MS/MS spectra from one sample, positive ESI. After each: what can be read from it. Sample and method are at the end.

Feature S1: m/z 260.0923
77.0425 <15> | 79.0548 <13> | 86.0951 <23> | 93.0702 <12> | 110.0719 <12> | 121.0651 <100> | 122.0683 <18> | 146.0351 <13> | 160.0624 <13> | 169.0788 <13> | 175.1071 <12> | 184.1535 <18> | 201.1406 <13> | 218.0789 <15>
Ion formula probably C14H14NO4+. Retention 1.9 min.

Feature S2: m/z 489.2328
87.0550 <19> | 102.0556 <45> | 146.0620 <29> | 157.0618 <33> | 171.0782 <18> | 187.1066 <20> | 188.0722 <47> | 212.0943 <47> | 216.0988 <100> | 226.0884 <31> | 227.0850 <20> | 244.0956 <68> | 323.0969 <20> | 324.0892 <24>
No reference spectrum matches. No formula scored well. Low-mass fragments fit 102.0556 C4H8NO2+, 87.0550 C3H7N2O+. Retention 2.0 min.

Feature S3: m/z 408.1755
101.0699 <14> | 129.1034 <20> <C6H13N2O+> | 136.0776 <80> <C8H10NO+> | 200.1000 <19> | 233.1225 <15> | 241.1204 <17> <C11H17N2O4+> | 243.1221 <15> | 245.1144 <100> <C10H17N2O5+> | 246.1120 <20> | 250.1074 <21> <C13H16NO4+> | 266.1023 <22> <C13H16NO5+> | 272.1634 <16> | 324.8553 <15> | 341.2319 <16>
C19H26N3O7+; most likely C19H25N3O7 as [M+H]+. No structure assigned. This scan alone may not settle the call. Retention 1.9 min.
Possible structures for C19H25N3O7 [M+H]+ (probability): 0.17 Tyr-Pro-Glu, NC(Cc1ccc(O)cc1)C(=O)N1CCCC1C(=O)NC(CCC(=O)O)C(=O)O; 0.03 Tyr-Glu-Pro, NC(Cc1ccc(O)cc1)C(=O)NC(CCC(=O)O)C(=O)N1CCCC1C(=O)O; 0.80 other

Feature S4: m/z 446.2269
84.0926 <13> | 86.0594 <21> | 86.0988 <30> | 136.0784 <12> | 143.0804 <37> | 147.0649 <11> | 158.0788 <11> | 163.0757 <20> <C10H11O2+> | 164.1095 <11> | 171.0758 <27> | 276.1230 <100> | 277.1267 <20> | 279.9695 <11> | 285.0275 <11>
C18H32N5O8+; most likely C18H31N5O8 as [M+H]+. No structure assigned. This scan alone may not settle the call. Retention 1.6 min.
Possible structures for C18H31N5O8 [M+H]+ (probability): 0.07 CC(C)CC(NC(=O)CN)C(=O)N1CC(O)CC1C(=O)NCC(=O)NC(CO)C(=O)O (in silico); 0.03 CCC(C)C(NC(=O)CN)C(=O)N1CC(O)CC1C(=O)NCC(=O)NC(CO)C(=O)O (in silico); 0.90 other

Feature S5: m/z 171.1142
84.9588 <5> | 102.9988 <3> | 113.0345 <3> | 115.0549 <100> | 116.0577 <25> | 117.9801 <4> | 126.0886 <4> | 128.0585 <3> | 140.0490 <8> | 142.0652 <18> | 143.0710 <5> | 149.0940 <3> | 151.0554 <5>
Ion formula probably C8H15N2O2+. Some main peaks are unassigned, so the spectrum may be mixed. Retention 2.0 min.

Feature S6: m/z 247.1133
86.0984 <30> | 88.0401 <10> <C3H6NO2+> | 98.0249 <7> <C4H4NO2+> | 104.0544 <37> <C4H10NS+> | 110.0720 <10> | 111.0587 <7> | 113.1082 <14> <C6H13N2+> | 116.0704 <100> <C5H10NO2+> | 125.0719 <11> <C6H9N2O+> | 141.1054 <8> | 166.0870 <10> <C9H12NO2+ (CH7NOS lost)> | 182.0816 <7> <C9H12NO3+ (CH7NS lost)> | 187.1092 <10> <C8H15N2O3+ (C2H4S lost)> | 199.1077 <8> <C9H15N2O3+ (CH4S lost)>
Ion formula probably C10H19N2O3S+. This scan alone may not settle the call. Retention 1.4 min.
Possible structures for C10H18N2O3S [M+H]+ (probability): 0.47 Methionylproline, CSCCC(N)C(=O)N1CCCC1C(=O)O; 0.53 other

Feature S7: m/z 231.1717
86.0971 <100> <C5H12N+> | 87.1009 <26> | 103.0426 <8> | 105.0695 <10> <C8H9+> | 109.0303 <9> <C6H5O2+> | 116.0706 <80> <C5H10NO2+> | 117.0754 <9> | 132.0081 <7> | 132.0837 <8> | 161.0708 <9> | 162.1037 <8> | 185.1086 <8> | 188.1061 <16> | 188.9505 <8>
C11H23N2O3+; most likely C11H22N2O3 as [M+H]+. No structure assigned. Class: Carboxylic acids and derivatives. Retention 1.9 min.

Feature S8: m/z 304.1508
84.0458 <17> <C4H6NO+> | 86.0624 <16> | 86.0978 <100> <C5H12N+> | 87.1010 <18> | 127.0521 <22> <C5H7N2O2+> | 128.0352 <18> <C5H6NO3+> | 132.0674 <26> <C5H10NO3+> | 132.1032 <57> <C6H14NO2+> | 143.1189 <67> <C7H15N2O+> | 145.0604 <42> <C5H9N2O3+> | 154.9417 <18> | 189.1288 <22> | 240.1320 <21> | 245.1320 <24>
Ion formula probably C12H22N3O6+. Retention 1.8 min.
Possible structures for C12H21N3O6 [M+H]+ (probability): 0.16 Gly-Asp-Leu, CC(C)CC(NC(=O)C(CC(=O)O)NC(=O)CN)C(=O)O; 0.08 Asp-Gly-Leu, CC(C)CC(NC(=O)CNC(=O)C(N)CC(=O)O)C(=O)O; 0.07 Asp-Gly-Ile, CCC(C)C(NC(=O)CNC(=O)C(N)CC(=O)O)C(=O)O; 0.06 Gly-Asp-Ile, CCC(C)C(NC(=O)C(CC(=O)O)NC(=O)CN)C(=O)O; 0.03 Gly-Leu-Asp, CC(C)CC(NC(=O)CN)C(=O)NC(CC(=O)O)C(=O)O; 0.60 other

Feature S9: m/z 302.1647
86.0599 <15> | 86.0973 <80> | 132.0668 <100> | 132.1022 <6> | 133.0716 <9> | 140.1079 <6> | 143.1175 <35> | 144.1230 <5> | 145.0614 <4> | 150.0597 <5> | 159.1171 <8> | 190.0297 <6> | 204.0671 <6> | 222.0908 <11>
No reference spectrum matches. No formula scored well. Low-mass fragments fit 86.0973 C5H12N+, 86.0599 C4H8NO+. Often a marker: 86.0973 (leucine or isoleucine immonium); isomers are possible. Retention 1.8 min.

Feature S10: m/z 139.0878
79.0140 <6> | 80.9478 <11> | 92.0524 <7> | 93.0436 <12> | 95.0604 <9> <C5H7N2+ (C2H4O lost)> | 96.0681 <10> | 107.0626 <29> | 108.0698 <43> | 109.0759 <59> <C6H9N2+ (CH2O lost)> | 110.0786 <14> | 111.0581 <8> | 118.9209 <9> | 121.0767 <100> <C7H9N2+ (H2O lost)> | 122.0809 <12>
C7H11N2O+; most likely C7H10N2O as [M+H]+. No structure assigned. Retention 1.7 min.

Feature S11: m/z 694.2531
103.0409 <15> <C4H7O3+> | 120.0836 <22> | 129.1004 <22> | 131.0499 <15> <C9H7O+> | 171.0847 <15> | 234.1144 <44> <C13H16NO3+> | 253.1328 <14> | 280.1165 <100> | 281.1226 <40> | 283.1180 <14> <C14H19O6+> | 317.1141 <15> | 424.9430 <15> | 527.0256 <14> | 560.2692 <19>
Ion formula probably C29H44NO18+. This scan alone may not settle the call. Retention 1.4 min.

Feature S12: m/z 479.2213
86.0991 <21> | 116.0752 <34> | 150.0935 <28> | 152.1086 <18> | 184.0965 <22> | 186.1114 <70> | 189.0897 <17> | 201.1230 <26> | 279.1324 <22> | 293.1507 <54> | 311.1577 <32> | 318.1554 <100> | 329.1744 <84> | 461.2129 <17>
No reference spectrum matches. No formula scored well. Neutral losses: H2O to 461.2129. Retention 1.6 min.

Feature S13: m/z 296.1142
91.0550 <26> <C7H7+> | 103.0549 <13> <C8H7+> | 119.0746 <11> | 120.0813 <50> <C8H10N+> | 130.0671 <12> <C9H8N+> | 131.0572 <26> | 132.0814 <29> <C9H10N+> | 144.0820 <13> <C10H10N+> | 156.0833 <16> | 216.1026 <15> <C13H14NO2+ (CH4O4 lost)> | 232.0954 <12> | 234.1136 <100> <C13H16NO3+ (CH2O3 lost)> | 250.1080 <17> <C13H16NO4+ (CH2O2 lost)> | 262.1083 <36>
C14H18NO6+; most likely C14H17NO6 as [M+H]+. No structure assigned. Retention 1.3 min.
Possible structures for C14H17NO6 [M+H]+ (probability): 0.19 2-[[(1R)-1-carboxy-2-phenylethyl]amino]pentanedioic acid, O=C(O)CCC(NC(Cc1ccccc1)C(=O)O)C(=O)O; 0.81 other

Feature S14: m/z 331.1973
84.0458 <14> <C4H6NO+> | 86.0968 <100> <C5H12N+> | 91.0556 <12> <C7H7+> | 116.0723 <26> <C5H10NO2+> | 120.0813 <20> <C8H10N+> | 141.1039 <16> <C7H13N2O+> | 155.0797 <11> | 181.0984 <13> <C9H13N2O2+> | 186.1221 <18> | 199.1071 <21> <C9H15N2O3+> | 201.0888 <41> <C8H13N2O4+> | 218.1129 <13> <C8H16N3O4+> | 225.1275 <11> | 321.0630 <12>
C14H27N4O5+; most likely C14H26N4O5 as [M+H]+. No structure assigned. This scan alone may not settle the call. Retention 1.3 min.
Possible structures for C14H26N4O5 [M+H]+ (probability): 0.05 Leu-Gln-Ala, CC(C)CC(N)C(=O)NC(CCC(N)=O)C(=O)NC(C)C(=O)O; 0.05 Ile-Gln-Ala, CCC(C)C(N)C(=O)NC(CCC(N)=O)C(=O)NC(C)C(=O)O; 0.90 other

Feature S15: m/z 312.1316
130.0654 <10> <C9H8N+> | 140.0028 <8> | 147.0958 <6> | 147.9730 <6> | 152.0848 <6> | 169.0985 <9> <C8H13N2O2+> | 170.1097 <6> | 180.0893 <100> <C7H10N5O+> | 181.0921 <13> | 197.0476 <7> | 213.0993 <6> <C8H13N4O3+ (C4H5NO2 lost)> | 232.0173 <6> | 283.1102 <6> | 298.1524 <6>
Ion formula probably C12H18N5O5+. Class: Purine nucleosides. Retention 1.8 min.
Possible structures for C12H17N5O5 [M+H]+ (probability): 0.38 N2,N2-Dimethylguanosine, CN(C)c1nc2c(ncn2C2OC(CO)C(O)C2O)c(=O)[nH]1; 0.62 other

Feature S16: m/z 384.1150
86.0564 <9> | 116.0727 <9> | 136.0648 <12> | 162.0793 <15> <C7H8N5+> | 192.0511 <12> | 206.0691 <17> <C8H8N5O2+> | 232.0618 <7> | 236.1304 <7> | 252.0752 <100> <C9H10N5O4+> | 253.0729 <9> | 286.1542 <12> | 292.1250 <7> | 294.0786 <8> | 341.1724 <9>
Tentatively S-N6-succinyladenosine, O=C(O)CC(Nc1ncnc2c1ncn2C1OC(CO)C(O)C1O)C(=O)O (C14H17N5O8, [M+H]+). Retention 1.8 min.
Possible structures for C14H17N5O8 [M+H]+ (probability): 0.53 S-N6-succinyladenosine, O=C(O)CC(Nc1ncnc2c1ncn2C1OC(CO)C(O)C1O)C(=O)O; 0.47 other

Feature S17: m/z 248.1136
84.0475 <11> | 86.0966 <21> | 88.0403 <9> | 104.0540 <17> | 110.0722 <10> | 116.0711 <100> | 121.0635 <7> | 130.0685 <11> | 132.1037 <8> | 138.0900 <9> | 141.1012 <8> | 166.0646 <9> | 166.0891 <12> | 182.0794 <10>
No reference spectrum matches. Ranked ion formulas (unconfirmed): C10H18NO6+ (55% of fragment height). Neutral losses: C5H8O4 to 116.0711. Low-mass fragments fit 132.1037 C6H14NO2+, 116.0711 C5H10NO2+, 88.0403 C3H6NO2+, 86.0966 C5H12N+. Often a marker: 86.0966 (leucine or isoleucine immonium); isomers are possible. Retention 1.3 min.

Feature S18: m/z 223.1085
91.0557 <6> <C7H7+> | 97.9725 <10> | 103.0572 <7> | 113.9636 <12> | 120.0816 <100> <C8H10N+> | 121.0661 <7> <C8H9O+> | 121.0861 <9> | 141.1013 <7> | 153.0735 <6> | 154.9393 <7> | 161.1160 <8> | 204.1512 <6> | 212.0197 <6> | 216.9808 <9>
Ion formula probably C11H15N2O3+. Retention 1.8 min.

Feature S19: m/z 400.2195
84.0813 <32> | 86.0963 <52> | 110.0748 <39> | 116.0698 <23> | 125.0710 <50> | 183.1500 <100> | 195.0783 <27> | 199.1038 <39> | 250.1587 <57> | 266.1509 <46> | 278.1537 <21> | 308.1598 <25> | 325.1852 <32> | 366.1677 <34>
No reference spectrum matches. No formula scored well. Low-mass fragments fit 116.0698 C5H10NO2+, 86.0963 C5H12N+, 84.0813 C5H10N+. Often a marker: 86.0963 (leucine or isoleucine immonium), 84.0813 (lysine or pipecolate immonium); isomers are possible. Retention 1.8 min.

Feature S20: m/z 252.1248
81.0459 <4> | 84.0815 <6> <C5H10N+> | 86.0973 <4> <C5H12N+> | 93.0690 <4> <C7H9+> | 95.0854 <3> | 105.0710 <12> <C8H9+> | 110.0704 <15> | 120.0807 <18> <C8H10N+> | 130.0661 <5> <C9H8N+> | 132.0815 <100> <C9H10N+> | 133.0803 <6> | 178.0872 <10> <C10H12NO2+ (C3H6O2 lost)> | 195.1158 <5> | 233.1408 <4>
Ion formula probably C13H18NO4+. Retention 1.3 min.

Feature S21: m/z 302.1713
86.0606 <34> <C4H8NO+> | 86.0979 <53> <C5H12N+> | 104.0556 <13> | 114.0566 <10> <C5H8NO2+> | 116.0709 <32> <C5H10NO2+> | 132.0654 <100> <C5H10NO3+> | 133.0681 <19> | 142.9996 <13> <C5H3O5+> | 143.1197 <46> <C7H15N2O+> | 158.1208 <48> | 159.1100 <20> | 174.8827 <10> | 176.9851 <22> | 178.9881 <10>
Ion formula probably C13H24N3O5+. Retention 1.6 min.
Possible structures for C13H23N3O5 [M+H]+ (probability): 0.13 CC(C)CC(NC(=O)CN)C(=O)N1CC(O)CC1C(=O)O; 0.04 CC(C)CC(N)C(=O)NCC(=O)N1CC(O)CC1C(=O)O (in silico); 0.83 other

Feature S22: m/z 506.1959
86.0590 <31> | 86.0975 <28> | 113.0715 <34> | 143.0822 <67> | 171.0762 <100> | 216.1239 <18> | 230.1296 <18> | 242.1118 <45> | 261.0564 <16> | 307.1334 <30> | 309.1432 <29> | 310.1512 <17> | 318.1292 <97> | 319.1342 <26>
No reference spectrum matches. Ranked ion formulas (unconfirmed): C24H32N3O7S+ (90% of fragment height). Low-mass fragments fit 113.0715 C5H9N2O+, 86.0975 C5H12N+, 86.0590 C4H8NO+. Often a marker: 86.0975 (leucine or isoleucine immonium); isomers are possible. Retention 1.5 min.

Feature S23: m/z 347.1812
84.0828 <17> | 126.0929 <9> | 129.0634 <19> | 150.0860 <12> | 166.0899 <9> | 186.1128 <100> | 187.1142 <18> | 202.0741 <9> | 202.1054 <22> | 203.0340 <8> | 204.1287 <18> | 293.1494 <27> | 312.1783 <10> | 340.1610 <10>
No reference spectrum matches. No formula scored well. Neutral losses: 3 H2O to 293.1494. Retention 1.4 min.

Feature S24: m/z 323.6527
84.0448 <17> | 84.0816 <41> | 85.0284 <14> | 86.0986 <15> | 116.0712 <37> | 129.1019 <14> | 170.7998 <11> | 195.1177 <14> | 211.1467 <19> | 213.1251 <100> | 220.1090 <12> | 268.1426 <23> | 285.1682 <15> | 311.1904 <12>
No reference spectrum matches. No formula scored well. Low-mass fragments fit 116.0712 C5H10NO2+, 84.0816 C5H10N+, 84.0448 C4H6NO+. Often a marker: 84.0816 (lysine or pipecolate immonium), 84.0448 (glutamate or glutamine fragment); isomers are possible. Retention 1.9 min.

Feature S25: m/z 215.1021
80.0493 <7> <C5H6N+> | 85.0400 <12> <C3H5N2O+> | 86.0110 <5> | 95.0626 <6> | 97.0763 <5> <C5H9N2+> | 99.0914 <14> <C5H11N2+> | 110.1022 <5> | 113.0360 <11> <C4H5N2O2+> | 116.0720 <100> <C5H10NO2+ (C4H5NO2 lost)> | 127.0853 <37> | 132.0700 <4> | 136.9338 <5> | 141.0992 <8> | 154.9398 <7>
Ion formula probably C9H15N2O4+. Class: Carboxylic acids and derivatives. Retention 1.3 min.

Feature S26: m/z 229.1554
86.0963 <100> <C5H12N+> | 87.1011 <6> | 96.0846 <9> | 97.9697 <12> | 113.1065 <18> <C6H13N2+> | 126.8935 <6> | 141.1027 <52> <C7H13N2O+ (C4H8O2 lost)> | 144.9770 <6> | 169.0977 <11> <C8H13N2O2+ (C3H8O lost)> | 191.0842 <6> | 211.1098 <6> | 212.1085 <7> | 212.9235 <6> | 229.1572 <12> <C11H21N2O3+ precursor>
Ion formula probably C11H21N2O3+. Class: Carboxylic acids and derivatives. Retention 1.6 min.

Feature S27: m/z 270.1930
86.0967 <38> <C5H12N+> | 98.0615 <37> <C5H8NO+> | 116.0708 <28> <C5H10NO2+> | 119.0923 <10> | 129.1041 <30> <C6H13N2O+> | 141.1055 <20> | 182.1677 <18> <C10H20N3+ (C2H4N2O2 lost)> | 183.1515 <52> <C10H19N2O+ (C2H5N3O lost)> | 184.1547 <9> | 191.1223 <12> | 211.1449 <100> <C11H19N2O2+ (CH5N3 lost)> | 212.1517 <31> <C9H18N5O+ (C3H6O lost)> | 253.1654 <15> <C12H21N4O2+ (NH3 lost)> | 270.1926 <39> <C12H24N5O2+ precursor>
Ion formula probably C12H24N5O2+. Retention 1.7 min.
Possible structures for C12H23N5O2 [M+H]+ (probability): 0.40 cyclo(L-Leu-Arg), CC(C)CC1NC(=O)C(CCCNC(=N)N)NC1=O; 0.03 CCC(C)C1NC(=O)C(CCCNC(=N)N)NC1=O (in silico); 0.57 other

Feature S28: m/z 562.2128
86.0620 <10> <C4H8NO+> | 120.0796 <11> | 131.0588 <10> | 166.0889 <13> | 178.0844 <10> | 234.1140 <13> <C13H16NO3+> | 244.0986 <12> <C14H14NO3+> | 262.1097 <23> <C14H16NO4+> | 263.1152 <13> <C11H19O7+> | 280.1184 <100> <C14H18NO5+> | 281.1232 <22> | 298.1223 <10> <C21H16NO+> | 413.1655 <9> | 544.2162 <10>
Ion formula probably C24H36NO14+. This scan alone may not settle the call. Retention 1.3 min.

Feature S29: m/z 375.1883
84.0456 <100> <C4H6NO+> | 86.0963 <54> <C5H12N+> | 166.0875 <52> <C9H12NO2+> | 181.0647 <25> <C13H9O+> | 183.1137 <32> <C9H15N2O2+> | 184.1153 <27> | 187.1073 <52> <C8H15N2O3+> | 199.0715 <25> <C8H11N2O4+> | 209.0554 <43> | 212.0967 <25> | 216.1206 <54> | 226.0824 <38> <C9H12N3O4+> | 295.1430 <31> <C13H19N4O4+ (C2H8O3 lost)> | 320.1965 <37>
C15H27N4O7+; most likely C15H26N4O7 as [M+H]+. No structure assigned. This scan alone may not settle the call. Retention 1.8 min.

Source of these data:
Species: Prevotella oralis
Mass spectrometer: maXis
Preparation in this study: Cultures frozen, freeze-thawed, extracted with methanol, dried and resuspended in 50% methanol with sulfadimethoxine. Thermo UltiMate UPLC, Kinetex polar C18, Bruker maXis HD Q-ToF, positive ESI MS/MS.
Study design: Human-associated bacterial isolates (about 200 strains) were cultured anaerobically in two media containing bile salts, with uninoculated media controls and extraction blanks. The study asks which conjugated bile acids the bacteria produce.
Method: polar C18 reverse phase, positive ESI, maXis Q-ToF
Medium: fecal culture medium with bile salts
Material: bacterial culture
Extract: methanol
Strain: Prevotella oralis HGA0225
Time: 72 h anaerobic incubation
Project: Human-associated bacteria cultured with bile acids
